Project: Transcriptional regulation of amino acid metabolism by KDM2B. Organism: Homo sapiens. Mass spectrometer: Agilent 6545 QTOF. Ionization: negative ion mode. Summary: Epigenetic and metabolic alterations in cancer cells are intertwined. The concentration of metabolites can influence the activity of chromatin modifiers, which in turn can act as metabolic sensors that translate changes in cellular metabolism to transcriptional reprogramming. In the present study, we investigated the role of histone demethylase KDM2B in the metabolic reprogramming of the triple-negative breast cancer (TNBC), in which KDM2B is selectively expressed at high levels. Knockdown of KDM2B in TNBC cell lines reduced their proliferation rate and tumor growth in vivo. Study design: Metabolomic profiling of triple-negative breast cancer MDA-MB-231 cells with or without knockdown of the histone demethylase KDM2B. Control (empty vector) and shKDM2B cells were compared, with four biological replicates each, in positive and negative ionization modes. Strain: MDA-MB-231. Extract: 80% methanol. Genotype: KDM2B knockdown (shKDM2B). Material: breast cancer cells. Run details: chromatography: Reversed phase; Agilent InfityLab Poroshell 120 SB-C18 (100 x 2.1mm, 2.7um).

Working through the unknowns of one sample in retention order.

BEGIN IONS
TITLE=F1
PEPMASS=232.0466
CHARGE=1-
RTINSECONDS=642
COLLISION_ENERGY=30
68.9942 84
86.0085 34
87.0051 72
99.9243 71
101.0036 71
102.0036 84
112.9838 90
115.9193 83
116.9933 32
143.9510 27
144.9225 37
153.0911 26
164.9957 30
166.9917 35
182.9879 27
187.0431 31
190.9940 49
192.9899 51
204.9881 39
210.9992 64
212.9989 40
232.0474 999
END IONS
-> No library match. No confident formula.

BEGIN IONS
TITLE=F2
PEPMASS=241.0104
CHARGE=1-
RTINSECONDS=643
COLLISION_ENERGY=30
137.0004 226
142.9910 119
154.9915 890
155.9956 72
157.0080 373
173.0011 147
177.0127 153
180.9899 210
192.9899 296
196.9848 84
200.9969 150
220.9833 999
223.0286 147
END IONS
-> Best ion formula, uncertain: C6H4F7O2-.

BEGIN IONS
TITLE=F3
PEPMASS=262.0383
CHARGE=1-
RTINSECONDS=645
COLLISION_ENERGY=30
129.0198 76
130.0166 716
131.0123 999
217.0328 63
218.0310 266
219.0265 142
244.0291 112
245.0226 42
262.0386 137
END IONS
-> Likely metal adduct ion. Confidence 0.60.

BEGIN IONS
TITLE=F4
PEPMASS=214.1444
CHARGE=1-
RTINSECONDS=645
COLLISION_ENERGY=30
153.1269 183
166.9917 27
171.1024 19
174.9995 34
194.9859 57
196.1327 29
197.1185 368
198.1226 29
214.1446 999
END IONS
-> Best ion formula, uncertain: C11H20NO3-. The call may need more than this one scan.

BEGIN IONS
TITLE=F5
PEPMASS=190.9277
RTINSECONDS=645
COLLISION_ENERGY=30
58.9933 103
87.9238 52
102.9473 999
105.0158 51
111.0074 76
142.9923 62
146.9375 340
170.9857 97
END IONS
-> Likely inorganic or metal-containing ion. Confidence 0.80.

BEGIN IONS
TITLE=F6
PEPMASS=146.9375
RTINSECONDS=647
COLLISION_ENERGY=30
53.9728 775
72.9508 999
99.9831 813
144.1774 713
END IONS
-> Likely inorganic or metal-containing ion. Confidence 0.65.

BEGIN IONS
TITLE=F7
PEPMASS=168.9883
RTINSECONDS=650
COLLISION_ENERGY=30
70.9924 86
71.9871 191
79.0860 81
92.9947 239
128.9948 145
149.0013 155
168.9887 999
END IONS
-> Likely inorganic or metal-containing ion. A better scan would help confirm this. Confidence 0.78.

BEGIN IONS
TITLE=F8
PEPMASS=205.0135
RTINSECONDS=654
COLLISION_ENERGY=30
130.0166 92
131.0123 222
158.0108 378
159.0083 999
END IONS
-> Best ion formula, uncertain: C10H5O5-. This ion alone may not settle the call. Confidence 0.52.

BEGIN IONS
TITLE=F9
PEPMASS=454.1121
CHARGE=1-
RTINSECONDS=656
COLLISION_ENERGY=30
86.0236 345 C3H4NO2-
112.0025 190 C4H2NO3-
120.0115 99 C3H6NO2S-
145.9908 106 C4H4NO3S-
158.0597 59 C10H8NO-
180.1131 245 C9H14N3O-
214.1028 62 C5H16N3O6-
224.1034 427 C12H16O4-•
229.1347 999
230.1381 73
255.1138 134
258.0925 86
298.1548 125 C17H20N3O2-
342.1486 80
END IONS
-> Best ion formula, uncertain: C19H24N3O6S2-. Confidence 0.59.

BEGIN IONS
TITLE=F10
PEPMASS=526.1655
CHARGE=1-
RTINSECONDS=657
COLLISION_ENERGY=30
55.9571 48
74.0053 763
117.9960 116 C3H4NO2S-
127.0874 181 C6H11N2O-
158.0600 333 C10H8NO-
174.0548 84 C10H8NO2-
192.0477 999 C10H10NOS-
215.8309 69
232.1078 105 C12H14N3O2-
236.0371 315 C11H10NO3S-
237.0418 61
245.1285 155 C14H17N2O2-
255.1139 76
289.1219 55 C20H17O2-
309.0871 56
395.9995 59
END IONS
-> C26H28N3O7S-; most likely C26H29N3O7S as [M-H]-. No structure assigned. Confidence 0.75.

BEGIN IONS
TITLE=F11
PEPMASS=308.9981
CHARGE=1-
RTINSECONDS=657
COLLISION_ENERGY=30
204.9880 999
205.9939 46
224.9938 406 C6H3F5NaO2- loss of CH2F2O2
228.9901 62
245.0012 77
248.9960 69
268.9852 53
END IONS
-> Best ion formula, uncertain: C7H5F7NaO4-. This ion alone may not settle the call. Confidence 0.63.

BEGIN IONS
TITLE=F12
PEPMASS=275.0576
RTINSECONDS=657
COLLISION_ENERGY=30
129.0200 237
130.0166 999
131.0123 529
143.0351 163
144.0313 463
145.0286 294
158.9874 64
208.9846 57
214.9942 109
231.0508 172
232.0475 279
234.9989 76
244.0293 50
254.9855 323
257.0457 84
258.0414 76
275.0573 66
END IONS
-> Probably not a sample metabolite as such: nickel adduct ion, NiC12H15N3O-. Confidence 0.51.

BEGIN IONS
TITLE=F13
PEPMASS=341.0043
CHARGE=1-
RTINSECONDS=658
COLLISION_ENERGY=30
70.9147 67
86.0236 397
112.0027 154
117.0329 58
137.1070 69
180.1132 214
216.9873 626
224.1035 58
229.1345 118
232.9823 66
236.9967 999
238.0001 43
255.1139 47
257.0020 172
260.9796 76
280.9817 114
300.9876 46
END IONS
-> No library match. No confident formula. Mass differences fit C2H4O2 to 280.9817.

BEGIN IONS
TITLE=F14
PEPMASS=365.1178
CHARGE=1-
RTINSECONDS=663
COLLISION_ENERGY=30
114.0367 218 C5H8NS-
132.0103 86
137.0703 89 C7H9N2O-
149.0599 320 C9H9O2-
169.0971 999 C8H13N2O2-
170.1006 51
174.0546 119 C10H8NO2-
211.1243 84
221.0025 87
241.0095 98
250.0540 51
255.1140 402
261.0156 75
287.1411 241
304.9844 40
END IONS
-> Tentatively COC(=O)C(NC(=O)Cc1ccccc1)C1NC(C(=O)O)C(C)(C)S1 (C17H22N2O5S, [M-H]-). Confidence 0.54.
Ranked candidates for C17H22N2O5S [M-H]-: COC(=O)C(NC(=O)Cc1ccccc1)C1NC(C(=O)O)C(C)(C)S1: 0.54; COC(=O)C(=CNC(C(=O)O)C(C)(C)S)NC(=O)Cc1ccccc1: 0.06; other: 0.40

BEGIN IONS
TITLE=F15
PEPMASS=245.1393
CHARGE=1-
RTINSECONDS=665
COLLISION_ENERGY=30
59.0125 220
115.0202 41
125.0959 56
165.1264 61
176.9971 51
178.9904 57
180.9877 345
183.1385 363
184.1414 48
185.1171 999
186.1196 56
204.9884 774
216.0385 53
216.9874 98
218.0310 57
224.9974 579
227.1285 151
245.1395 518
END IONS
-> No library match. No confident formula. Mass differences fit C2H4O2 to 185.1171.
